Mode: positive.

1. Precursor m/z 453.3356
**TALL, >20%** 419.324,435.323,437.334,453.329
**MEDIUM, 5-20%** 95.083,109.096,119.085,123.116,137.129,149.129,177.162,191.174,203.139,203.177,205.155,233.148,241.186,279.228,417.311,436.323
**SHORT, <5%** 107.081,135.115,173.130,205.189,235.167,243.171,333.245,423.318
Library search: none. Formula candidates: C25H45N2O5+ (score 0.26, explains 83%). Mass differences fit H2O to 435.323, 2 H2O to 417.311. RT = 12.7 min

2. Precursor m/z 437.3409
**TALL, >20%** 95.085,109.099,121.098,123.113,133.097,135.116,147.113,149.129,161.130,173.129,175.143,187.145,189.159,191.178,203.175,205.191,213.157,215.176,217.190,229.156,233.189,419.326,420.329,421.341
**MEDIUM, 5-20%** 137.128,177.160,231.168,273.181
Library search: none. Formula candidates: C25H45N2O4+ (score 0.11, explains 95%); C22H49N2O4S+ (score 0.09, explains 91%). RT = 12.9 min

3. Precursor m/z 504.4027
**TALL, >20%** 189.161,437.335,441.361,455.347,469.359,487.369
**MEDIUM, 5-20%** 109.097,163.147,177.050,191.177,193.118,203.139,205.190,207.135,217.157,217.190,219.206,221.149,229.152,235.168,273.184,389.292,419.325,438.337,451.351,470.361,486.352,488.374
The ion is C31H54NO4+. RT = 12.8 min

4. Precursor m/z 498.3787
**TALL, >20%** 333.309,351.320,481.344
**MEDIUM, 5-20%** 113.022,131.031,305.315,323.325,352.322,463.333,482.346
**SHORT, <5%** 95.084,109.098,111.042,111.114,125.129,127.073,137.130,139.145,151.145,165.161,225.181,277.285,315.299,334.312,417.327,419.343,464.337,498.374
Ion formula probably C28H52NO6+. A better scan would help confirm this. Some main peaks are unassigned, so the spectrum may be mixed. RT = 12.5 min

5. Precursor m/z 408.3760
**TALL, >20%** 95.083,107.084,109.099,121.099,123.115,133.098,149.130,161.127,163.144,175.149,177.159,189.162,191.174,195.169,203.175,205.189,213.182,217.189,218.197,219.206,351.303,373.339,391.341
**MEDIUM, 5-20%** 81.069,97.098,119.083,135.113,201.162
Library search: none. No confident formula. Mass differences fit H2O + NH3 to 373.339. RT = 12.7 min

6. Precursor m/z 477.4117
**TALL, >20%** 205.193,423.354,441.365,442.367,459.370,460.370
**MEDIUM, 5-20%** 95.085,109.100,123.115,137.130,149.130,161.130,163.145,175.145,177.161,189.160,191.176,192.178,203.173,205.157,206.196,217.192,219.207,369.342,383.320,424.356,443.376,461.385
Ion formula probably C30H54NO3+. What was isolated is the M+1 isotope of that ion. RT = 12.7 min

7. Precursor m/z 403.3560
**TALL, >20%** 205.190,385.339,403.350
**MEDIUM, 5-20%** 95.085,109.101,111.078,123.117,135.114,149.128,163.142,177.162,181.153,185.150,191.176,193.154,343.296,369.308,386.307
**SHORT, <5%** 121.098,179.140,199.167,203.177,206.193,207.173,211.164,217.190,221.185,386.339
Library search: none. No confident formula. Low-mass fragments fit 163.142 C7H19N2O2+, 123.117 C9H15+. RT = 12.8 min

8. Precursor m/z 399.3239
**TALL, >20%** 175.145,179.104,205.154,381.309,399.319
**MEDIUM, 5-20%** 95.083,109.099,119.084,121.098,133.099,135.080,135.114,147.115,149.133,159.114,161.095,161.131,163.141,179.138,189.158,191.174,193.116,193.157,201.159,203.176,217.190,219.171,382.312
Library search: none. Formula candidates: C22H43N2O4+ (score 0.20, explains 92%). RT = 12.7 min

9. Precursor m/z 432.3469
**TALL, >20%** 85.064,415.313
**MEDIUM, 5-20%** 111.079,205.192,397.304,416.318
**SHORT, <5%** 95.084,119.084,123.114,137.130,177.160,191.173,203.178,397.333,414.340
Ion formula probably C27H46NO3+. A better scan would help confirm this. Some main peaks are unassigned, so the spectrum may be mixed. RT = 12.8 min

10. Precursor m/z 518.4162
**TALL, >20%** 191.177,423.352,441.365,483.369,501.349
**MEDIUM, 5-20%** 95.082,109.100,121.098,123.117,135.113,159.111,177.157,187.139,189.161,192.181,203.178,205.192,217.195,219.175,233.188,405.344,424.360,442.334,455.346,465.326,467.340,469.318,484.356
The ion is C32H56NO4+. A better scan would help confirm this. RT = 12.7 min

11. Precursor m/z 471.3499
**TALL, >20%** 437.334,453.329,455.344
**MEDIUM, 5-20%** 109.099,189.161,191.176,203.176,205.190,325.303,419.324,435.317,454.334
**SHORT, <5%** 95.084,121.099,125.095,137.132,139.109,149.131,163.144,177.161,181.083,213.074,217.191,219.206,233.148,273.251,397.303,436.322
Ion formula probably C30H47O4+. Another ion of the same compound would help confirm this. Some main peaks are unassigned, so the spectrum may be mixed. RT = 12.6 min

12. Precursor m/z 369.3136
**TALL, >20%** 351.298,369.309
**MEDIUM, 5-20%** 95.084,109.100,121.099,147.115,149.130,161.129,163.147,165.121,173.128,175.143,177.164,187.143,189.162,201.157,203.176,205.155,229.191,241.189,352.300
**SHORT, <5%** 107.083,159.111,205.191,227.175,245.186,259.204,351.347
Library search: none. Formula candidates: C21H41N2O3+ (score 0.14, explains 91%). RT = 12.6 min

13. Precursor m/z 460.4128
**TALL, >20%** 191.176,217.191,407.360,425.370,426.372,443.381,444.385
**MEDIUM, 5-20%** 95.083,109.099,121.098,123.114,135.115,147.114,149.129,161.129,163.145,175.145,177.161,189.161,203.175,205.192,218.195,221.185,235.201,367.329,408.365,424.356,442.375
Ion formula probably C30H54NO2+. Another ion of the same compound would help confirm this. RT = 12.7 min

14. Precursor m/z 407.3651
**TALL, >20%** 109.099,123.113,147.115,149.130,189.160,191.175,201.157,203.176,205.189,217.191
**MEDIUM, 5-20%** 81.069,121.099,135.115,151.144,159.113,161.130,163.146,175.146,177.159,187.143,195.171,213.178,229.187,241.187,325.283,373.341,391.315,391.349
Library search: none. Formula candidates: C25H47N2O2+ (score 0.53, explains 75%). Top candidate: [M+H]+ of C25H46N2O2. Under C25H47N2O2+: peaks explained: 325.283 C19H37N2O2+, 201.157 C10H21N2O2+, 187.143 C9H19N2O2+, 163.146 C12H19+, 159.113 C7H15N2O2+, 147.115 C11H15+, 135.115 C10H15+, 109.099 C8H13+, 81.069 C6H9+. RT = 12.8 min

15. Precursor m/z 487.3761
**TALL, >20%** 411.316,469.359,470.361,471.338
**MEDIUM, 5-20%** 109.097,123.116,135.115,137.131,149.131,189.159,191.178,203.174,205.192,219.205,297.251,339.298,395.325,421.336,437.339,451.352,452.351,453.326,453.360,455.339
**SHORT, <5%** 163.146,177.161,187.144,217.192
Ion formula probably C31H51O4+. A better scan would help confirm this. RT = 12.8 min

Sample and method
Organism or sample type: Euphorbia platyclada
Instrument: Maxis II q-TOF
Preparation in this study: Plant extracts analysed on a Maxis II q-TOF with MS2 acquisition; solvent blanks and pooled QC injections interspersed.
Data set: Various plant parts
MassIVE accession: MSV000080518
